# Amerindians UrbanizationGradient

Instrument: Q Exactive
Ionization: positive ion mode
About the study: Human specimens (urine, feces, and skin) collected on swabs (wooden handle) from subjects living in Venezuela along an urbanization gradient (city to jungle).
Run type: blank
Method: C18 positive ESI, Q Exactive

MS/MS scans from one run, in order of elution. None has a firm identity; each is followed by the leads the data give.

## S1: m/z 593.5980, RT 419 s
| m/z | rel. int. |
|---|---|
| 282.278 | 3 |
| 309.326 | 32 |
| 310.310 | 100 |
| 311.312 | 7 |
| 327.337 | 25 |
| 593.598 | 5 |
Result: [M+H]+ of C38H76N2O2; probably CCCCCCCCCCCCCCCCCC(=O)NCCNC(=O)CCCCCCCCCCCCCCCCC or a near isomer. Likely class: Fatty Acyls.
Annotated peaks: 309.326 = C20H41N2+; 310.310 = C20H40NO+; 327.337 = C20H43N2O+; 593.598 = precursor
Ranked candidates for C38H76N2O2 [M+H]+: CCCCCCCCCCCCCCCCCC(=O)NCCNC(=O)CCCCCCCCCCCCCCCCC (75%); none of these (25%)

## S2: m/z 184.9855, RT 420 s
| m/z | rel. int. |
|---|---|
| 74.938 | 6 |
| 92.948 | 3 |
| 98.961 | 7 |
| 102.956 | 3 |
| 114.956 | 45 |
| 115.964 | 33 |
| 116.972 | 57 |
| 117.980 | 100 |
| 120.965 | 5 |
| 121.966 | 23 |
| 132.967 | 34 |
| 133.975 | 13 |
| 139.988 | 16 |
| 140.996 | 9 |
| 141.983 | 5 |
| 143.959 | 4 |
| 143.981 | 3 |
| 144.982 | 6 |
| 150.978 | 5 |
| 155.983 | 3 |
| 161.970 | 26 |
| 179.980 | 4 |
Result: Reads as inorganic or metal-containing ion.

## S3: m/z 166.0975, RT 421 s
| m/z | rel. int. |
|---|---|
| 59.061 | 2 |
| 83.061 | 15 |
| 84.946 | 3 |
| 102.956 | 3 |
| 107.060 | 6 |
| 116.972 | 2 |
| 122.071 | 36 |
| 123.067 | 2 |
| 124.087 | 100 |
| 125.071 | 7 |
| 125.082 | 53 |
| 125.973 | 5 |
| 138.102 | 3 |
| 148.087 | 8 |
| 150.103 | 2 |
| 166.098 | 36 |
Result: C8H12N3O+; most likely C8H11N3O as [M+H]+. No structure assigned.
Annotated peaks: 83.061 = C4H7N2+ (loss of C4H5NO); 107.060 = C6H7N2+ (loss of C2H5NO); 122.071 = C6H8N3+ (loss of C2H4O); 124.087 = C6H10N3+ (loss of C2H2O); 125.071 = C6H9N2O+ (loss of C2H3N); 148.087 = C8H10N3+ (loss of H2O); 166.098 = precursor
Ranked candidates for C8H11N3O [M+H]+: N-[(2-methylpyrimidin-4-yl)methyl]acetamide, CC(=O)NCc1ccnc(C)n1 (5%); CC(=O)Cc1cnc(C)nc1N (in silico) (5%); Cc1ncc(CCC=O)c(N)n1 (in silico) (3%); none of these (87%)

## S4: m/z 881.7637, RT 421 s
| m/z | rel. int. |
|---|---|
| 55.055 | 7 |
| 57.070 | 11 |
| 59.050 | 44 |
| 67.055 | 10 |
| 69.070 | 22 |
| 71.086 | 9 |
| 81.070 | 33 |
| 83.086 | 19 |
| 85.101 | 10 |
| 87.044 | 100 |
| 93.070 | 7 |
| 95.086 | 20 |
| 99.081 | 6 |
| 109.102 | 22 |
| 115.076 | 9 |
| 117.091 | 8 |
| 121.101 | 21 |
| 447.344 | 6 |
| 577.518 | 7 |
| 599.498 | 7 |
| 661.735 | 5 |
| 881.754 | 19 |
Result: C55H102NaO6+; most likely C55H102O6 as [M+Na]+. No structure assigned. A better scan would help confirm this.
Annotated peaks: 55.055 = C4H7+; 57.070 = C4H9+; 59.050 = C3H7O+; 67.055 = C5H7+; 69.070 = C5H9+; 71.086 = C5H11+; 81.070 = C6H9+; 83.086 = C6H11+; 85.101 = C6H13+; 87.044 = C4H7O2+; 93.070 = C7H9+; 95.086 = C7H11+; 99.081 = C6H11O+; 109.102 = C8H13+; 115.076 = C6H11O2+; 117.091 = C6H13O2+; 121.101 = C9H13+; 447.344 = C26H48NaO4+; 881.754 = precursor

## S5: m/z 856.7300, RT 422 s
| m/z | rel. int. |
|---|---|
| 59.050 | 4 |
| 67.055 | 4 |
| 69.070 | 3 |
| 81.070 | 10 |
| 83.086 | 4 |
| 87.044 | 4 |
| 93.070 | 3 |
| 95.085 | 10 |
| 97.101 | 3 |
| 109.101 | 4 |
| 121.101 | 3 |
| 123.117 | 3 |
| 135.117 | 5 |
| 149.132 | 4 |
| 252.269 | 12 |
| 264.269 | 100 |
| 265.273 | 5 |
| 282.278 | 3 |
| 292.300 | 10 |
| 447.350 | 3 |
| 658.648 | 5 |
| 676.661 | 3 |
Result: Fragments with one fitting formula: 95.085 C7H11+, 81.070 C6H9+.

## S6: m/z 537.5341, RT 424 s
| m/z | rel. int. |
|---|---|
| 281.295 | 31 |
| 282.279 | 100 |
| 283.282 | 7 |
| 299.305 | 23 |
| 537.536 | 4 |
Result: Tentatively N-[2-(hexadecanoylamino)ethyl]hexadecanamide, CCCCCCCCCCCCCCCC(=O)NCCNC(=O)CCCCCCCCCCCCCCC or a related isomer (C34H68N2O2, [M+H]+). Likely class: Fatty Acyls.
Annotated peaks: 281.295 = C18H37N2+; 282.279 = C18H36NO+; 299.305 = C18H39N2O+; 537.536 = precursor
Ranked candidates for C34H68N2O2 [M+H]+: N-[2-(hexadecanoylamino)ethyl]hexadecanamide, CCCCCCCCCCCCCCCC(=O)NCCNC(=O)CCCCCCCCCCCCCCC (68%); none of these (32%)

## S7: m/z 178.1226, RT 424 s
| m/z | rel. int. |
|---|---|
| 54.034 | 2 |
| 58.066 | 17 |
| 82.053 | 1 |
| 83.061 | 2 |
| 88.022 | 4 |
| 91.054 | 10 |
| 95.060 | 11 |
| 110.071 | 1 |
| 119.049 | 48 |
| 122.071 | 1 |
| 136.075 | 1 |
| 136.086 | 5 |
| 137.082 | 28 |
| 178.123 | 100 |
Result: C11H16NO+; most likely C11H16NO as [M]+. No structure assigned.
Annotated peaks: 54.034 = C3H4N+; 58.066 = C3H8N+; 91.054 = C7H7+ (loss of C4H9NO); 119.049 = C8H7O+ (loss of C3H9N); 178.123 = precursor
Ranked candidates for C11H16NO [M]+: (2-formylphenyl)methyl-trimethylazanium, C[N+](C)(C)Cc1ccccc1C=O (22%); trimethyl(phenacyl)azanium, C[N+](C)(C)CC(=O)c1ccccc1 (18%); (3-formylphenyl)methyl-trimethylazanium, C[N+](C)(C)Cc1cccc(C=O)c1 (16%); (4-formylphenyl)methyl-trimethylazanium, C[N+](C)(C)Cc1ccc(C=O)cc1 (5%); none of these (39%)

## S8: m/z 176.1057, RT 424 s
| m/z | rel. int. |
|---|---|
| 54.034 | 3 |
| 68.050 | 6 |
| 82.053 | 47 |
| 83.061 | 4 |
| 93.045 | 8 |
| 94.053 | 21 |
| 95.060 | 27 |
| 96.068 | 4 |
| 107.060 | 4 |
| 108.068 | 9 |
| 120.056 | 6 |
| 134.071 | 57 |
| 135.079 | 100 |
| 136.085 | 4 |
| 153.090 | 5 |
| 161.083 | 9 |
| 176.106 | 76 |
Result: Best ion formula, uncertain: C9H15NNaO+. This ion alone may not settle the call.
Annotated peaks: 68.050 = C4H6N+; 135.079 = C7H12NaO+ (loss of C2H3N); 176.106 = precursor

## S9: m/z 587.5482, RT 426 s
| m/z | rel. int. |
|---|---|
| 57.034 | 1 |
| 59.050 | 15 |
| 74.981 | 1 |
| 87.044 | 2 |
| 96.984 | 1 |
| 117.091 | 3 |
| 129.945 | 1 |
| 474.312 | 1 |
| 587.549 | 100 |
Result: Tentatively N-[2-(hexadecanoylamino)ethyl]octadecanamide, CCCCCCCCCCCCCCCCCC(=O)NCCNC(=O)CCCCCCCCCCCCCCC or a related isomer (C36H72N2O2, [M+Na]+). This ion alone may not settle the call.
Annotated peaks: 57.034 = C3H5O+; 59.050 = C3H7O+; 87.044 = C4H7O2+; 117.091 = C6H13O2+; 587.549 = precursor

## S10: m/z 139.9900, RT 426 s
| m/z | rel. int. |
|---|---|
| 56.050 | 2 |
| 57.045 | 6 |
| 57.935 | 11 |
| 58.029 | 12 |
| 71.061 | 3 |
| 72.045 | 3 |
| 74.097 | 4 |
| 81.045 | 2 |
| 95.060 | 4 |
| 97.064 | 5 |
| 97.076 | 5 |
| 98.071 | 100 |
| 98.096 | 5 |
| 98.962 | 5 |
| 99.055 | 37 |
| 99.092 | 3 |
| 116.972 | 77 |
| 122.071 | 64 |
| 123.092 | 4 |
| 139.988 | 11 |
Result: Unknown.

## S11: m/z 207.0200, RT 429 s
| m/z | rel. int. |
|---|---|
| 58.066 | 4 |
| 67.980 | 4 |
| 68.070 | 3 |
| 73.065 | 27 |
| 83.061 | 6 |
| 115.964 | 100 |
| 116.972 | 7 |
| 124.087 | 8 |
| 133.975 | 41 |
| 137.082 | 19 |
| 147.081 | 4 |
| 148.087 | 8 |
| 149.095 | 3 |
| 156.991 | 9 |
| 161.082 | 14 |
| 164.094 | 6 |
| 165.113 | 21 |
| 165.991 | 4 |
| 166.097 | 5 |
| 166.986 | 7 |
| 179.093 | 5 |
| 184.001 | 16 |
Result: Unknown.

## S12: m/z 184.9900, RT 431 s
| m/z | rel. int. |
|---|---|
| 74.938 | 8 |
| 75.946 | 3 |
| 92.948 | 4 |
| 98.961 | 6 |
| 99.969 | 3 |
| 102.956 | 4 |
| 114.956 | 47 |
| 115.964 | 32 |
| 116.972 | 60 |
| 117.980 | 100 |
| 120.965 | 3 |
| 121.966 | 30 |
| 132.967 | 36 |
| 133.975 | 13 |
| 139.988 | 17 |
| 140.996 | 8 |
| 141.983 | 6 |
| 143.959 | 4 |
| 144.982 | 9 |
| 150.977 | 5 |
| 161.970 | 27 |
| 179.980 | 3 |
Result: Reads as inorganic or metal-containing ion.

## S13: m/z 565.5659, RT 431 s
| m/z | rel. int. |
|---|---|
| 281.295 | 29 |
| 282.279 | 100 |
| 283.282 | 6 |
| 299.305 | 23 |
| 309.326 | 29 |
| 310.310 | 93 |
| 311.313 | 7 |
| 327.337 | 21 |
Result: [M+H]+ of C36H72N2O2; probably N-[2-(hexadecanoylamino)ethyl]octadecanamide, CCCCCCCCCCCCCCCCCC(=O)NCCNC(=O)CCCCCCCCCCCCCCC or a near isomer. Likely class: Fatty Acyls.
Annotated peaks: 281.295 = C18H37N2+; 282.279 = C18H36NO+; 299.305 = C18H39N2O+; 309.326 = C20H41N2+; 310.310 = C20H40NO+; 327.337 = C20H43N2O+
Ranked candidates for C36H72N2O2 [M+H]+: N-[2-(hexadecanoylamino)ethyl]octadecanamide, CCCCCCCCCCCCCCCCCC(=O)NCCNC(=O)CCCCCCCCCCCCCCC (73%); none of these (27%)

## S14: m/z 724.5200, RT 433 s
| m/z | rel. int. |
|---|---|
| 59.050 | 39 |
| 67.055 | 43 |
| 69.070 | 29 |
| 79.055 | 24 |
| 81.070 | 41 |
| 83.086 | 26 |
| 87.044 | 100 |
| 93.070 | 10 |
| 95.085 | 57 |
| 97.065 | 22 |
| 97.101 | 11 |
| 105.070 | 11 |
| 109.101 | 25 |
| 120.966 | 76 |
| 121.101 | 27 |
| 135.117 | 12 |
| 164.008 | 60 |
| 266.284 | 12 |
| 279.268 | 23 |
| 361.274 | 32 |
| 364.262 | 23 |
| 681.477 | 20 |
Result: Tentatively the lipid PE O-34:2 (C39H76NO7P, [M+Na]+).
Annotated peaks: 59.050 = C3H7O+; 67.055 = C5H7+; 69.070 = C5H9+; 79.055 = C6H7+; 81.070 = C6H9+; 83.086 = C6H11+; 87.044 = C4H7O2+; 93.070 = C7H9+; 95.085 = C7H11+; 97.065 = C6H9O+; 97.101 = C7H13+; 105.070 = C8H9+; 109.101 = C8H13+; 121.101 = C9H13+; 135.117 = C10H15+; 164.008 = C2H8NNaO4P+; 266.284 = C18H36N+; 361.274 = C23H37O3+

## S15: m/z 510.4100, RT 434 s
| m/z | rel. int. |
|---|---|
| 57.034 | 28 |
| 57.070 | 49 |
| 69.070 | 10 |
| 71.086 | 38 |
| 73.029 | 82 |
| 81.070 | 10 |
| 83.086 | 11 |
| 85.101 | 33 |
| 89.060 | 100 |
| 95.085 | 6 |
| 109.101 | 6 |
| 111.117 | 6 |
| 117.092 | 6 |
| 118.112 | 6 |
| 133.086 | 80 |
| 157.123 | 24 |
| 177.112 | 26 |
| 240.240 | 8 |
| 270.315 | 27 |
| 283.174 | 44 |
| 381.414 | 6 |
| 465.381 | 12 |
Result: Fragments with one fitting formula: 117.092 C6H13O2+, 111.117 C8H15+, 109.101 C8H13+, 95.085 C7H11+, 89.060 C4H9O2+, 85.101 C6H13+, 83.086 C6H11+, 81.070 C6H9+, 73.029 C3H5O2+, 71.086 C5H11+, 69.070 C5H9+, 57.070 C4H9+, 57.034 C3H5O+. Commonly read as 89.060 (polyethylene glycol unit), though other structures fit.

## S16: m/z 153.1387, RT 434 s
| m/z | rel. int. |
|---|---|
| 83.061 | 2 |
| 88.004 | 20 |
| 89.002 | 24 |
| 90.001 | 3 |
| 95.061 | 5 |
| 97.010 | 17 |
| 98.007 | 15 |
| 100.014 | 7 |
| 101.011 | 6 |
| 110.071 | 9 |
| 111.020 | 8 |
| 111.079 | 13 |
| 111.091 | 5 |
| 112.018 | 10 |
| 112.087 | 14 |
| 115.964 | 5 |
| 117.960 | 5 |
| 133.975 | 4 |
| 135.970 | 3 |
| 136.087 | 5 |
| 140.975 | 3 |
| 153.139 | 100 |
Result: Best ion formula, uncertain: C9H17N2+. This ion alone may not settle the call.

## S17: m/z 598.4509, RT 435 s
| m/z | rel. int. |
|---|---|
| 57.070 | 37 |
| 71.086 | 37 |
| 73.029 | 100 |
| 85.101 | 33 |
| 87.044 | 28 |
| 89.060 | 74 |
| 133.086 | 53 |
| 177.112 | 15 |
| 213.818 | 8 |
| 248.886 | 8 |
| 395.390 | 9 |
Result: Best ion formula, uncertain: C30H64NO10+.
Annotated peaks: 57.070 = C4H9+; 71.086 = C5H11+; 73.029 = C3H5O2+; 85.101 = C6H13+; 87.044 = C4H7O2+; 89.060 = C4H9O2+; 133.086 = C6H13O3+; 177.112 = C8H17O4+
Ranked candidates for C30H60O10 [M+NH4]+: CCCCCCCCCCCCCC(=O)OCCOCCOCCOCCOCCOCCOCCOCCO (16%); CCCCCCCCCCCCOCCOCCOCCOCCOCCOCCOCCOCCOC(C)=O (3%); none of these (81%)

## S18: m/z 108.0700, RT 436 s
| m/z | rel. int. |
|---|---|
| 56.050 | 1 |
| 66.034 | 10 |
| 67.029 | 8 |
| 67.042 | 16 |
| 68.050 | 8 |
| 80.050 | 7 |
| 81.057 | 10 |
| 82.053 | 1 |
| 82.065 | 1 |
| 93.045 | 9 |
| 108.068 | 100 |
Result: Fragments with one fitting formula: 93.045 C5H5N2+, 80.050 C5H6N+, 68.050 C4H6N+, 67.029 C3H3N2+, 66.034 C4H4N+.

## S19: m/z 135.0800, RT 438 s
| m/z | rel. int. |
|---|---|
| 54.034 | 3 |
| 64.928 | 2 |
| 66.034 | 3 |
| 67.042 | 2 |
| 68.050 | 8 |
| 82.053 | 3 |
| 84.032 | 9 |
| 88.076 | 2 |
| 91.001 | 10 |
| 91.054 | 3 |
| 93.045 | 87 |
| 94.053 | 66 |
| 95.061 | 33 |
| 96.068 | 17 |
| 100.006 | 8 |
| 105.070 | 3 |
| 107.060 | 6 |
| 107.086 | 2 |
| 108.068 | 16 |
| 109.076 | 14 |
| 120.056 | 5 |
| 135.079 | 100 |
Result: Mass differences fit HCN to 108.068. Fragments with one fitting formula: 107.060 C6H7N2+, 95.061 C5H7N2+, 93.045 C5H5N2+, 68.050 C4H6N+.

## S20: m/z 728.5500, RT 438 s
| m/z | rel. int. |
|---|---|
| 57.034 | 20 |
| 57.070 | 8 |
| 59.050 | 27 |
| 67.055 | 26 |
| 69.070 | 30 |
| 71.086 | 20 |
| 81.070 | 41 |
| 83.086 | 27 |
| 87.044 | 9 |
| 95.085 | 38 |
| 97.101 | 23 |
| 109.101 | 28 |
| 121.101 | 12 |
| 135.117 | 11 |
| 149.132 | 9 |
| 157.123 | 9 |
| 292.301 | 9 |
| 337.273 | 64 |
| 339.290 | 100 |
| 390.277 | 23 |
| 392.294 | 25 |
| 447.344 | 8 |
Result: Fragments with one fitting formula: 157.123 C9H17O2+, 149.132 C11H17+, 135.117 C10H15+, 121.101 C9H13+, 109.101 C8H13+, 97.101 C7H13+, 95.085 C7H11+, 87.044 C4H7O2+, 83.086 C6H11+, 81.070 C6H9+, 71.086 C5H11+, 69.070 C5H9+, 67.055 C5H7+, 59.050 C3H7O+, 57.070 C4H9+, 57.034 C3H5O+. Candidate ion formulas, none certain: C44H74NO7+, score 0.10.

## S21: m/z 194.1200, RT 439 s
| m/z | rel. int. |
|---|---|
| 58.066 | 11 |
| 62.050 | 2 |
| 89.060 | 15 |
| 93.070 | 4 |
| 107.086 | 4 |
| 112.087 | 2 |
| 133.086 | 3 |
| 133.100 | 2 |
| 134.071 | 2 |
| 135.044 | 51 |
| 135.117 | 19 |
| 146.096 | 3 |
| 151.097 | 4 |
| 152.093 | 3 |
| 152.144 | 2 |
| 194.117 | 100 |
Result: C11H16NO2+; most likely C11H15NO2 as [M+H]+. No structure assigned.
Annotated peaks: 58.066 = C3H8N+; 93.070 = C7H9+; 107.086 = C8H11+ (loss of C3H5NO2); 135.044 = C8H7O2+ (loss of C3H9N); 135.117 = C10H15+ (loss of CHNO2); 146.096 = C10H12N+ (loss of CH4O2); 194.117 = precursor

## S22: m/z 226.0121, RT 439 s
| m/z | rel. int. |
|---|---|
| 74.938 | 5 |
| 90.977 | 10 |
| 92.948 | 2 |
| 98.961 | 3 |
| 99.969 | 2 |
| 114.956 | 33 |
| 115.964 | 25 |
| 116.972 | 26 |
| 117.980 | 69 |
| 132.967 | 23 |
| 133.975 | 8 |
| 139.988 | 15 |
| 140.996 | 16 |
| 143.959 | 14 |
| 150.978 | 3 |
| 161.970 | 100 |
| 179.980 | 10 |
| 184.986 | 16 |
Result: Reads as inorganic or metal-containing ion.
